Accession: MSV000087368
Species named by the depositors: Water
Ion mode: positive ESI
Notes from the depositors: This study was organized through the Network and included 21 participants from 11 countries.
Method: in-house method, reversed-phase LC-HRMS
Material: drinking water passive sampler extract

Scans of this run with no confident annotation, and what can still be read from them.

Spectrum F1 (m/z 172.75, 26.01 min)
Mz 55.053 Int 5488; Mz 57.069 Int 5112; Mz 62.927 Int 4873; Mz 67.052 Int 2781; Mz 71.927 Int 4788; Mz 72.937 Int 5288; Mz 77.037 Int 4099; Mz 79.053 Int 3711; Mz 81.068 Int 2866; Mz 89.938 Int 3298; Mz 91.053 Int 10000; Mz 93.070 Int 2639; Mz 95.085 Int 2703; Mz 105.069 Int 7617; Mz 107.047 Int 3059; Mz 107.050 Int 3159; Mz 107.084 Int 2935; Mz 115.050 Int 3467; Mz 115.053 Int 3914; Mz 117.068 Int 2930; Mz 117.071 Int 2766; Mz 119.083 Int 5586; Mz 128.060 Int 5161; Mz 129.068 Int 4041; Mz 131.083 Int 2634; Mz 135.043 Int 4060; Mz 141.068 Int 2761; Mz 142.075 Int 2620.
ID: Formula: undetermined. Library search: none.

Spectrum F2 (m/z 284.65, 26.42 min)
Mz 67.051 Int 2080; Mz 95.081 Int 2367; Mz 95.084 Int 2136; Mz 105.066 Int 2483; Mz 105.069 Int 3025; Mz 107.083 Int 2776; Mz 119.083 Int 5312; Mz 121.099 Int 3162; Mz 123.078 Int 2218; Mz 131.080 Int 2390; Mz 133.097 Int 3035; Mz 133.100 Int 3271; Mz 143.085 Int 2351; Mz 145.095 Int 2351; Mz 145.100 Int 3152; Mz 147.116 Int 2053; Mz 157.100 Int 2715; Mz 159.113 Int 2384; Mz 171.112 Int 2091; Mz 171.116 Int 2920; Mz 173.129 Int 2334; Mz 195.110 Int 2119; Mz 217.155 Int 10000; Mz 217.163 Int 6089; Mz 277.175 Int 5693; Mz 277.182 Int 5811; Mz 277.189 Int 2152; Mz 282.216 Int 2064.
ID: Formula: undetermined. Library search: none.

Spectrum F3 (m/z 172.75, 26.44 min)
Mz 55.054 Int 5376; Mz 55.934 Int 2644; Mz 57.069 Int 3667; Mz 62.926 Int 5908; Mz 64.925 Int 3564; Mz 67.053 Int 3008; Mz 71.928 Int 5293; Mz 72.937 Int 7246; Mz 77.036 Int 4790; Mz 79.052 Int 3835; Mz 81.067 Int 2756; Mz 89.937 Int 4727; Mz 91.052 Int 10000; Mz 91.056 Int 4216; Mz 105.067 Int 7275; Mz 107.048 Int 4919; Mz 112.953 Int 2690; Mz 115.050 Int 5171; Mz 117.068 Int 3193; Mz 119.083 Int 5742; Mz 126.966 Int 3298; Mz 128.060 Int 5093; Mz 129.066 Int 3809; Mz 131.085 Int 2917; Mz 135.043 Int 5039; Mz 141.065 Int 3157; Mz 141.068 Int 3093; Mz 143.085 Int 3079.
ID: Formula: undetermined. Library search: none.

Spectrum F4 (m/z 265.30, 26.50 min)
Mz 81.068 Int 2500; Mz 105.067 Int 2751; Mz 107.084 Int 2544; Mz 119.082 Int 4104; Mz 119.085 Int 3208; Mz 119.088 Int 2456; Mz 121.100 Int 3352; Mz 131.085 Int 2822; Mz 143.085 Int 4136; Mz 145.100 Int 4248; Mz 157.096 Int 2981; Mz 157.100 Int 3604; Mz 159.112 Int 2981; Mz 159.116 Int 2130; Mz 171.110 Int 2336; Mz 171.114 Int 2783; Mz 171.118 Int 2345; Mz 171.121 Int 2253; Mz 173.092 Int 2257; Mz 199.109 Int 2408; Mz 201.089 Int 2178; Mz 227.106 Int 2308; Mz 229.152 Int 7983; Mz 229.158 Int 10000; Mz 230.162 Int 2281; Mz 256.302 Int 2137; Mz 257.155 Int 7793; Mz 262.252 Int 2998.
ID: Formula: undetermined. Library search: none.

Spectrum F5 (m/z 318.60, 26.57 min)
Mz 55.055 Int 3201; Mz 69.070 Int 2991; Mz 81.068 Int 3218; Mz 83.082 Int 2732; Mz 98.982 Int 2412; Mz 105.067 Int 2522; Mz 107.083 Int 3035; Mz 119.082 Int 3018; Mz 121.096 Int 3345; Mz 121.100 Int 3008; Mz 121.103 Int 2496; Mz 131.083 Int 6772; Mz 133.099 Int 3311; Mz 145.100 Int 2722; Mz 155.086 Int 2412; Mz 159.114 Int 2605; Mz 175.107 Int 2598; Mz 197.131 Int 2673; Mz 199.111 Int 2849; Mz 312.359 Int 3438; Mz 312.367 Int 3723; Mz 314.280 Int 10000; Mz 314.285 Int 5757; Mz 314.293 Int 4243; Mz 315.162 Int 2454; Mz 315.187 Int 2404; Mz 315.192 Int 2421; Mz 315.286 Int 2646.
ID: By mass alone: 69.070 C5H9+. Formula: undetermined. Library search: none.

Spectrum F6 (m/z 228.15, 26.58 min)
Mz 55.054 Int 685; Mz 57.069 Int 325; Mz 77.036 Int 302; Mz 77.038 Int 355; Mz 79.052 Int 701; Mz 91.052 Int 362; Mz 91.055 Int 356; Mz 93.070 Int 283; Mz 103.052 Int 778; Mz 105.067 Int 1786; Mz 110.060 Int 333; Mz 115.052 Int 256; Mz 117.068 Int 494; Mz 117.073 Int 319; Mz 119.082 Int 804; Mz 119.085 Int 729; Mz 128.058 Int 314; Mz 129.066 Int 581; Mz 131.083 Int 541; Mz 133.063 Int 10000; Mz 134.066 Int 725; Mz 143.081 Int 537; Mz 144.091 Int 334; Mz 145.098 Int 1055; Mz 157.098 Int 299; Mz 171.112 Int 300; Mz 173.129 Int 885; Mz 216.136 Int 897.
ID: By mass alone: 55.054 C4H7+. Formula: undetermined. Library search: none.

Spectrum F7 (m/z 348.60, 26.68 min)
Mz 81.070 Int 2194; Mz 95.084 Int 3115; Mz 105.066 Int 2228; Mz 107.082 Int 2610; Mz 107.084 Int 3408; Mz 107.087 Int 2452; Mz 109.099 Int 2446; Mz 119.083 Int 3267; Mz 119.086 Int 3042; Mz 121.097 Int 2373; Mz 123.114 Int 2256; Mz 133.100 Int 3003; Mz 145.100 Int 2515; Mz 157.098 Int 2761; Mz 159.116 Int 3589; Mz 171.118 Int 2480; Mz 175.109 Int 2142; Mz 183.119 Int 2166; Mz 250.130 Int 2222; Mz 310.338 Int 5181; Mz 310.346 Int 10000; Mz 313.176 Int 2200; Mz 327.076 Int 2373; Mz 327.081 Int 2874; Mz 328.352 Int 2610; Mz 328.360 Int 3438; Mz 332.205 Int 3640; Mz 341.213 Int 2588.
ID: By mass alone: 121.097 C4H13N2O2+, 107.082 C3H11N2O2+, 105.066 C3H9N2O2+, 81.070 C6H9+. Formula: undetermined. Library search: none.

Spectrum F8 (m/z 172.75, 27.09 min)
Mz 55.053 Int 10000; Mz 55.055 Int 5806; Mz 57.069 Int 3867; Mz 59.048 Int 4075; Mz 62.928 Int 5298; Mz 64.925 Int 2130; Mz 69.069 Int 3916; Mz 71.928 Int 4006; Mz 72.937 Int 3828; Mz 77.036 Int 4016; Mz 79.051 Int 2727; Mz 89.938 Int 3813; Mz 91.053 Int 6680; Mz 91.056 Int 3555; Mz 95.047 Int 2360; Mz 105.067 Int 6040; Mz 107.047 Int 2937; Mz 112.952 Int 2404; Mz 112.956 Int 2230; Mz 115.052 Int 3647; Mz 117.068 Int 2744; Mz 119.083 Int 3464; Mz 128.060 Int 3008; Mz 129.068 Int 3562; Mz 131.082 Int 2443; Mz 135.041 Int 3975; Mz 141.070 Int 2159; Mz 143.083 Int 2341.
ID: Formula: undetermined. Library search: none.

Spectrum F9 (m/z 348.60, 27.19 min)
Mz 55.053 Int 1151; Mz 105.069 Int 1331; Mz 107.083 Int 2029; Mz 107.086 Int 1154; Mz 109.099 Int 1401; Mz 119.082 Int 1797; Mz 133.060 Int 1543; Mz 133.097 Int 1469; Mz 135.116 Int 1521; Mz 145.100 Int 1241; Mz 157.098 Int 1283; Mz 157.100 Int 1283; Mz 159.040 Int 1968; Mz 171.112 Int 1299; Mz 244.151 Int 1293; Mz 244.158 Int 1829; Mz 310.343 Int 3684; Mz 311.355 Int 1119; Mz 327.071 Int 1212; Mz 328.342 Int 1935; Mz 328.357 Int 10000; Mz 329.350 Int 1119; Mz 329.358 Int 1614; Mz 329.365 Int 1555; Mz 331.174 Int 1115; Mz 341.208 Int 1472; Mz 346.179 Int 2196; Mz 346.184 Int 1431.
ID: By mass alone: 119.082 C4H11N2O2+, 107.086 C8H11+. Formula: undetermined. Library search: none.

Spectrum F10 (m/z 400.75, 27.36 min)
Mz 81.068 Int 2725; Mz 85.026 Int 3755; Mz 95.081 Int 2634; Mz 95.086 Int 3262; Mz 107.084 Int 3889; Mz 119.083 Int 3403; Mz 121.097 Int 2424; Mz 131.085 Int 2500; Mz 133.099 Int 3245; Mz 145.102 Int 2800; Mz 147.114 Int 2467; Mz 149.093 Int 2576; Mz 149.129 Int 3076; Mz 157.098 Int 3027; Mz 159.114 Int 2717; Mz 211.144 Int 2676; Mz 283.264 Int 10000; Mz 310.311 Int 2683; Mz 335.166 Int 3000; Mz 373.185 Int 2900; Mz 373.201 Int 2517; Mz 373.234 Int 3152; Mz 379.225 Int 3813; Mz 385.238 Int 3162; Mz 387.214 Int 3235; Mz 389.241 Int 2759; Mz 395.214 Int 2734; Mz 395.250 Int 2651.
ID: By mass alone: 149.129 C6H17N2O2+, 121.097 C4H13N2O2+. Formula: undetermined. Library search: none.

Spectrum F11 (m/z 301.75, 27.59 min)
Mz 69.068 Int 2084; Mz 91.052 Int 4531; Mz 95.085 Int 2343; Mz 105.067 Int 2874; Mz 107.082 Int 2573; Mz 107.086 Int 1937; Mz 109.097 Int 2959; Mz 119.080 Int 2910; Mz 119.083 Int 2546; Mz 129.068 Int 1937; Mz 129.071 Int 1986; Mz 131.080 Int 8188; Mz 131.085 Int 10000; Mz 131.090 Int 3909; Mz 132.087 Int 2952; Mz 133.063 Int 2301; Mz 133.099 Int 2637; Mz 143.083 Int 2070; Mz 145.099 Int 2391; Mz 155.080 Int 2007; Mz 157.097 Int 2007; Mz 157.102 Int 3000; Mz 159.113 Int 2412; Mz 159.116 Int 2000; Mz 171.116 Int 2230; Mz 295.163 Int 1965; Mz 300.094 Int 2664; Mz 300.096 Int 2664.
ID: Formula: undetermined. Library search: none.

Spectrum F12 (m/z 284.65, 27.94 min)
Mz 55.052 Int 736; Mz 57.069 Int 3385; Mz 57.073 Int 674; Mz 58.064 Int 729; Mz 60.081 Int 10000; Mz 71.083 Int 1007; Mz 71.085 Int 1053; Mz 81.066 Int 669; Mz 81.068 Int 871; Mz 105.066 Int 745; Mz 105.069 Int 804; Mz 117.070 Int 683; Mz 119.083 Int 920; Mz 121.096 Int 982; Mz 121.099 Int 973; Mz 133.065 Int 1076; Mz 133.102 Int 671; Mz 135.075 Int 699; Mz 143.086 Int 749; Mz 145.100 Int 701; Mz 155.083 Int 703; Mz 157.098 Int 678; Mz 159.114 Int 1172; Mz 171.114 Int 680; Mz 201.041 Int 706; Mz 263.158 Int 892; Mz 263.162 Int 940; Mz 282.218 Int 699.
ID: By mass alone: 71.085 C5H11+, 60.081 C3H10N+. Formula: undetermined. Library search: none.

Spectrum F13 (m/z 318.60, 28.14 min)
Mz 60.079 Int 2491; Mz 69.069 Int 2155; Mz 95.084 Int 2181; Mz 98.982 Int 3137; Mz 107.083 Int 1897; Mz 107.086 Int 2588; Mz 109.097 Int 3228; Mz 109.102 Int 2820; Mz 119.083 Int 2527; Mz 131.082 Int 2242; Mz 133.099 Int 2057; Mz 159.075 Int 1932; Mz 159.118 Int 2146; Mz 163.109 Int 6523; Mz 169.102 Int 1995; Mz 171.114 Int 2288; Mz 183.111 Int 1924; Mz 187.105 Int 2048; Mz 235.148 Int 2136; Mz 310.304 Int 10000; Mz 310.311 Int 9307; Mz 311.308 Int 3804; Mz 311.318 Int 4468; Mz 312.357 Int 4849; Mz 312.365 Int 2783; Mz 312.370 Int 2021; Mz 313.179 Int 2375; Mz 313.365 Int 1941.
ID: By mass alone: 109.102 C8H13+, 107.086 C8H11+. Formula: undetermined. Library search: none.

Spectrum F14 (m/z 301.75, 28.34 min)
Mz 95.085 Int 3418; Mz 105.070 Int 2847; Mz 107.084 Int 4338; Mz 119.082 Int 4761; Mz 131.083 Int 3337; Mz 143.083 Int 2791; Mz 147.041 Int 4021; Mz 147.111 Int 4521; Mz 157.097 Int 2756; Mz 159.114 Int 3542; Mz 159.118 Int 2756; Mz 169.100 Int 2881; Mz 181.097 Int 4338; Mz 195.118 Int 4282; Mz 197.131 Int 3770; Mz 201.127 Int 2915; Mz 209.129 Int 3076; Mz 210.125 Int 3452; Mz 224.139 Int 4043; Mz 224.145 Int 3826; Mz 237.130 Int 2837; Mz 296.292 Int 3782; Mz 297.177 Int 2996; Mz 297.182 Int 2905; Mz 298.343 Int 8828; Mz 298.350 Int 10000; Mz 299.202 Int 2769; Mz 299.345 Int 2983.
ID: Formula: undetermined. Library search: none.

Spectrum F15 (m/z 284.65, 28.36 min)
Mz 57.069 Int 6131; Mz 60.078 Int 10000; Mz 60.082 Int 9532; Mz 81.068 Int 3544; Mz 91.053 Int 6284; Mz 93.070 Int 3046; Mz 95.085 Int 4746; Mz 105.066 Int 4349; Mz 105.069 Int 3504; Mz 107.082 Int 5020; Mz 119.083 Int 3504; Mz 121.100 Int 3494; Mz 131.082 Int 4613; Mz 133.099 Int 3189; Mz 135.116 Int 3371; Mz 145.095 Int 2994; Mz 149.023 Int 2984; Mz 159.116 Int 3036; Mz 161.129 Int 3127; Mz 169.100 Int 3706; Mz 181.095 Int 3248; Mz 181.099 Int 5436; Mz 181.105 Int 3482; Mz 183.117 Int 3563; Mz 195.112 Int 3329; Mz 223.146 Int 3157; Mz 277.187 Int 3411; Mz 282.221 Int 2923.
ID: Formula: undetermined. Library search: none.

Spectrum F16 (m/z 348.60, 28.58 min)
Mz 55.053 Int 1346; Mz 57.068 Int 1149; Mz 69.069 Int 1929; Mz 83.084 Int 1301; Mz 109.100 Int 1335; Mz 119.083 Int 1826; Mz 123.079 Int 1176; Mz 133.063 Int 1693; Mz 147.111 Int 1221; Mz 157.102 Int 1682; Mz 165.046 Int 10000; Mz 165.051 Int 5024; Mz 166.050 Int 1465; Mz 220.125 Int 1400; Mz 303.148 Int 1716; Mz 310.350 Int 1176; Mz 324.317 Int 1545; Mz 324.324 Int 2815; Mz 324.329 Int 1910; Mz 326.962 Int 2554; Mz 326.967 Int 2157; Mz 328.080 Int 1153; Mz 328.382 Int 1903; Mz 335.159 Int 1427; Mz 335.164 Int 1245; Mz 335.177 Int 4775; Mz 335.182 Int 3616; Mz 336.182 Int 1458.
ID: Formula: undetermined. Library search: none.

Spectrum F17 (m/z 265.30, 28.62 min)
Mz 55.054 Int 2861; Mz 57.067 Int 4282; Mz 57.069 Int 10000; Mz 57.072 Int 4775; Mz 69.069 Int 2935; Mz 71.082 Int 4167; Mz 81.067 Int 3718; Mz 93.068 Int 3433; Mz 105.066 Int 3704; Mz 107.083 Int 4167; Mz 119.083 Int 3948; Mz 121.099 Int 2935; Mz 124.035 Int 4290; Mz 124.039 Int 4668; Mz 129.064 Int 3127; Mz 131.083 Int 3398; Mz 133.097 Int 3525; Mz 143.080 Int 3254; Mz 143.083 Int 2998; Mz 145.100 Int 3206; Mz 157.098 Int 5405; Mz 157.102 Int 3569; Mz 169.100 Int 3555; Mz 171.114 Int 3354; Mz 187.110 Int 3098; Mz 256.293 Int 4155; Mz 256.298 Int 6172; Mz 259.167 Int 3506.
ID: By mass alone: 55.054 C4H7+. Formula: undetermined. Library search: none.

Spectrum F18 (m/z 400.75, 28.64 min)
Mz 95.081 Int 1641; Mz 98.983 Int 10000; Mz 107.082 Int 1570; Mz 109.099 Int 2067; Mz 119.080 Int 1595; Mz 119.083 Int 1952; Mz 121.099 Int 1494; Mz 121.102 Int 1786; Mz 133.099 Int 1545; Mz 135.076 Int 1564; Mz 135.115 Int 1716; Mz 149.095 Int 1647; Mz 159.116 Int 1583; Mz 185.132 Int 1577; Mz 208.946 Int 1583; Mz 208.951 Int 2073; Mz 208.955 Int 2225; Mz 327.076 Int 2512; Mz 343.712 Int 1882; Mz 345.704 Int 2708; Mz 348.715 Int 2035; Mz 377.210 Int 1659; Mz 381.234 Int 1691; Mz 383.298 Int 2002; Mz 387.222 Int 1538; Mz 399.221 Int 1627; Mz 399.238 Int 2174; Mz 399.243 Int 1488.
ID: By mass alone: 107.082 C3H11N2O2+. Formula: undetermined. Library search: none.

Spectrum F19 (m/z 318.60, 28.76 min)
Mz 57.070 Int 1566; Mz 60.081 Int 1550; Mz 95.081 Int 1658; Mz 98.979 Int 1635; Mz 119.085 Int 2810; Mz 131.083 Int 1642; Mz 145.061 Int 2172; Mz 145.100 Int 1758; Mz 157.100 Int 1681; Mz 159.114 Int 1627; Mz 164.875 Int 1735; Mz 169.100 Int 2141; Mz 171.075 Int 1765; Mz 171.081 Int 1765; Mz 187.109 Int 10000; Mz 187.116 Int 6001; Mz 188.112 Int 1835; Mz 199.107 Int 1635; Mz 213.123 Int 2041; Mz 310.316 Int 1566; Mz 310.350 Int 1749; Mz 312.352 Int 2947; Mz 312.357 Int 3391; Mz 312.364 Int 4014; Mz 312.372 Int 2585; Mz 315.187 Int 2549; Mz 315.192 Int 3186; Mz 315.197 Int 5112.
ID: By mass alone: 60.081 C3H10N+, 57.070 C4H9+. Formula: undetermined. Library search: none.
